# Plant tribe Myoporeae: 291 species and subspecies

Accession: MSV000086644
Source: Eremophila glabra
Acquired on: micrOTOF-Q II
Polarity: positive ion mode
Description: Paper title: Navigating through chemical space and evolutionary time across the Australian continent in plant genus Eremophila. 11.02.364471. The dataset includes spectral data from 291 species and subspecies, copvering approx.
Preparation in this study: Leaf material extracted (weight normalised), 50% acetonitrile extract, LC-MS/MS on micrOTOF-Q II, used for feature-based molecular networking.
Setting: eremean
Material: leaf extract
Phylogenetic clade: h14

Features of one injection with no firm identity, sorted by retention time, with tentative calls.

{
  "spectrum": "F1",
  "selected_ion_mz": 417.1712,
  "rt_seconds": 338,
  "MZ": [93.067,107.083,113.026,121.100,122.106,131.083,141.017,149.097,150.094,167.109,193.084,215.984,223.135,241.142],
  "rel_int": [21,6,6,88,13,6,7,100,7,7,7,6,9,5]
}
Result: Precursor loses C12H20O10 to 93.067. Ion formula C19H29O10+; adduct and structure open. This scan alone may not settle the call.

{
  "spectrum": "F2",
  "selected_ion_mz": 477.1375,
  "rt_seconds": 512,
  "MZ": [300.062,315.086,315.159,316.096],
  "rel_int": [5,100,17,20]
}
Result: Precursor loses C6H10O5 to 315.086. Assigned ions: 315.159 C19H23O4+, 315.086 C17H15O6+. Likely cirsimarin, COc1cc2oc(-c3ccc(OC4OC(CO)C(O)C(O)C4O)cc3)cc(=O)c2c(O)c1OC or a close isomer (C23H24O11, [M+H]+). Likely class: Flavonoids.

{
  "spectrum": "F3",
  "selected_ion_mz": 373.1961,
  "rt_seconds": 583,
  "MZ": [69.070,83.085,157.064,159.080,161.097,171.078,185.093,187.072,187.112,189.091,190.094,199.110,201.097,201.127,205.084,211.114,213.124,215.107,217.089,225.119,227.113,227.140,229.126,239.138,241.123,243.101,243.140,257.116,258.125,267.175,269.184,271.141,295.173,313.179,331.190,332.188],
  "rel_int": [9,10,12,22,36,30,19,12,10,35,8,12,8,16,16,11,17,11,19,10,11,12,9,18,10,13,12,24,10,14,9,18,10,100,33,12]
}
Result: Precursor loses C6H10O4 to 227.140. Tentative composition C22H29O5+. Another ion of the same compound would help confirm this.

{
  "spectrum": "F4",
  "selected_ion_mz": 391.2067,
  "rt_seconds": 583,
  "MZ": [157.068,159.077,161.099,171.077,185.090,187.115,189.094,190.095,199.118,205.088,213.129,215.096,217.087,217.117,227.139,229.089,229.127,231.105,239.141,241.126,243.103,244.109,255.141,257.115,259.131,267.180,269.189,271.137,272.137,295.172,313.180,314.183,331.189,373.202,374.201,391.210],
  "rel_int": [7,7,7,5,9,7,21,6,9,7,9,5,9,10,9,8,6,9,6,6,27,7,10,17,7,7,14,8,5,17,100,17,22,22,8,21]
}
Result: Precursor loses C2H4O2 to 331.189. C22H31O6+; most likely C22H30O6 as [M+H]+. No structure assigned.

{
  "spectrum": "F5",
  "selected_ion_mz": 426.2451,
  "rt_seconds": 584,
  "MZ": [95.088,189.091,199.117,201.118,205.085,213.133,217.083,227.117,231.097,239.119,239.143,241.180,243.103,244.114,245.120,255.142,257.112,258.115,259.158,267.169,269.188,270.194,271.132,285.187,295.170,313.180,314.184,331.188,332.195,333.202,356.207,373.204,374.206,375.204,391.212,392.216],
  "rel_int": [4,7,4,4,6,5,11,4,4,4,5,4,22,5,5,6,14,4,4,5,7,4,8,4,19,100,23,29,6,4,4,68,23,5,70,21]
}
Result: Precursor loses H2O + NH3 to 391.212. C22H36NO7+; most likely C22H32O7 as [M+NH4]+. No structure assigned.

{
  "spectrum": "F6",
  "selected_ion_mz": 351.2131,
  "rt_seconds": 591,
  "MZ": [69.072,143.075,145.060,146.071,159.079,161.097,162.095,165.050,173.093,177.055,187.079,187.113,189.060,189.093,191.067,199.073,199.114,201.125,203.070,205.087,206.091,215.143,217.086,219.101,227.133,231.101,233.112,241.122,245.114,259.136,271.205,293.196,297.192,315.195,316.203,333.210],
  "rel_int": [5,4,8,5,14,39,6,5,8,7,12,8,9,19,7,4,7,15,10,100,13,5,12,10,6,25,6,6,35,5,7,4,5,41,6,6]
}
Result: Precursor loses 2 H2O to 315.195. Tentatively CC1CCC(C(C)CCC(O)C(C)(C)O)c2cc(C(=O)O)cc(O)c21 or a related isomer (C20H30O5, [M+H]+). This scan alone may not settle the call.

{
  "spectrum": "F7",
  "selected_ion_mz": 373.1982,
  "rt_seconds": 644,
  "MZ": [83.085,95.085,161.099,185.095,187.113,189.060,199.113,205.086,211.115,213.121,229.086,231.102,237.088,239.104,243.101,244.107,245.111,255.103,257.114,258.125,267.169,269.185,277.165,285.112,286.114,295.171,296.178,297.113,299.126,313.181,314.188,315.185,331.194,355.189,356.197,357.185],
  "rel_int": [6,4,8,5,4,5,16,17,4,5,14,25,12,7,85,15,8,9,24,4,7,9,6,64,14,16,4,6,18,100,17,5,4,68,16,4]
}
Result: Precursor loses H2O to 355.189, C2H4O2 to 313.181. Tentative composition C22H29O5+.

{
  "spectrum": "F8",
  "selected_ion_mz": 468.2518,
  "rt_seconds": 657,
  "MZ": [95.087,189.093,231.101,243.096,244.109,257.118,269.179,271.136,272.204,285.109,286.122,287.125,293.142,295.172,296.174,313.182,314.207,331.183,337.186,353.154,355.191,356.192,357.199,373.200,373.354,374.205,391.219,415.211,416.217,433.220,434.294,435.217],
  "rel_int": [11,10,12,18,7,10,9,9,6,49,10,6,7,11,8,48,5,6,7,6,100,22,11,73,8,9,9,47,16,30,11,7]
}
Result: C24H38NO8+; most likely C24H34O8 as [M+NH4]+. No structure assigned.

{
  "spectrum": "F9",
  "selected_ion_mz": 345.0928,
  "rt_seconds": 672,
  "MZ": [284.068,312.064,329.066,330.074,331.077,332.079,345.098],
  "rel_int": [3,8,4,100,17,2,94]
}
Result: Tentative composition C18H17O7+. This scan alone may not settle the call.

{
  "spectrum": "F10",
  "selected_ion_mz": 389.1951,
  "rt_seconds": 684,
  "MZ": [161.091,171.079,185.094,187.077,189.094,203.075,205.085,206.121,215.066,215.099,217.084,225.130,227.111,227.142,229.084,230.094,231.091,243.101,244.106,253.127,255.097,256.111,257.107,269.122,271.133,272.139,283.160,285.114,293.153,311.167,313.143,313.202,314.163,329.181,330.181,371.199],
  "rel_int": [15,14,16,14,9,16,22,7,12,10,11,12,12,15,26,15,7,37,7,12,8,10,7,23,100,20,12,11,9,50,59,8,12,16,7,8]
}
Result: Precursor loses C6H10O5 to 227.142. C22H29O6+; most likely C22H28O6 as [M+H]+. No structure assigned.
Chance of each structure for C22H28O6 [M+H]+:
  CC(=O)OC1CCC2(C)C(=C(O)C(=O)c3cc(C(C)(C)O)c(O)cc32)C1(C)C: 20%
  none of these: 80%

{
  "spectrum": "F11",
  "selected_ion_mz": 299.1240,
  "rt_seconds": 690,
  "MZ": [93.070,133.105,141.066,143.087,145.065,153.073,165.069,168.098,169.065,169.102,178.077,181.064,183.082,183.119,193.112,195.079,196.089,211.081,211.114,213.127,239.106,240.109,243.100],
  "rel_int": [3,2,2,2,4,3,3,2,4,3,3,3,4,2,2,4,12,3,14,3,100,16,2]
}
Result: Fragments: 239.106 C16H15O2+, 211.114 C15H15O+. Tentative composition C18H19O4+.

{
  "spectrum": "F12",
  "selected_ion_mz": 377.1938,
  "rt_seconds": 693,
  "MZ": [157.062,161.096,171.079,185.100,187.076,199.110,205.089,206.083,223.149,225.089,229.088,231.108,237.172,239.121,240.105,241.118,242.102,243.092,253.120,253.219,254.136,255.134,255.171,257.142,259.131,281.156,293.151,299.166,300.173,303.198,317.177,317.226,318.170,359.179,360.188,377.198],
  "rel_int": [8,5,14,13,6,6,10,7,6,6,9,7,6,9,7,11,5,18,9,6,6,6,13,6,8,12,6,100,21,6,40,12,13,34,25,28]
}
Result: Tentative composition C21H29O6+.

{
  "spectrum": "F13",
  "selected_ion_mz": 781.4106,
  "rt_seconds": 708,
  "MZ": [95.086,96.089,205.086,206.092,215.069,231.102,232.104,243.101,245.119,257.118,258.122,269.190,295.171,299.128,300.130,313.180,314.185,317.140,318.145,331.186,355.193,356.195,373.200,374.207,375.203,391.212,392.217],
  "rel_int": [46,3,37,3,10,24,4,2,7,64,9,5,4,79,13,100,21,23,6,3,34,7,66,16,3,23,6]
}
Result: Tentative composition C44H61O12+.

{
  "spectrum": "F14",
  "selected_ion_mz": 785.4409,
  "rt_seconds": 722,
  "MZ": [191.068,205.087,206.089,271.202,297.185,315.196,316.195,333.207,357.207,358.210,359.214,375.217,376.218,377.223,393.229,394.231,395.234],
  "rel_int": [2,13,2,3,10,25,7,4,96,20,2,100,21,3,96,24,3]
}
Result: Tentative composition C44H65O12+. Another ion of the same compound would help confirm this.

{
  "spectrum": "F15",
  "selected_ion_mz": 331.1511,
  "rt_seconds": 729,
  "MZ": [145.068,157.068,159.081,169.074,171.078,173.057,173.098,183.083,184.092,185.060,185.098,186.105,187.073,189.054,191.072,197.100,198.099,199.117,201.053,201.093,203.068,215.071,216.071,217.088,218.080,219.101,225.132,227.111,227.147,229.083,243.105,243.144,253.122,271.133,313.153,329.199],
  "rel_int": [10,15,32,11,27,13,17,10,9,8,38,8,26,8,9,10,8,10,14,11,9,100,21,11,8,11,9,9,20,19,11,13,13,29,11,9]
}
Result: Precursor loses C2H4O2 to 271.133. Tentative composition C19H23O5+.
Chance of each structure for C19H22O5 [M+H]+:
  CCCCOC(=O)COc1cc(C)cc2oc(=O)c3c(c12)CCC3: 14%
  none of these: 86%

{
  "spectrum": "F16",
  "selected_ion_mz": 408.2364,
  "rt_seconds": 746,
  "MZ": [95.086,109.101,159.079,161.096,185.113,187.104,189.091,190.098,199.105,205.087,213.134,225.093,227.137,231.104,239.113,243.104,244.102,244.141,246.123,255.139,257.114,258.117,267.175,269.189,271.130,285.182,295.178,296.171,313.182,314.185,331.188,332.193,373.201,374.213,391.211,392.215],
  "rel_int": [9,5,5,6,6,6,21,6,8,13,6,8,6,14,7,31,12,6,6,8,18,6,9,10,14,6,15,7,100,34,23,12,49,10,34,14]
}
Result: Precursor loses NH3 to 391.211, H2O + NH3 to 373.201. C22H34NO6+; most likely C22H30O6 as [M+NH4]+. No structure assigned.
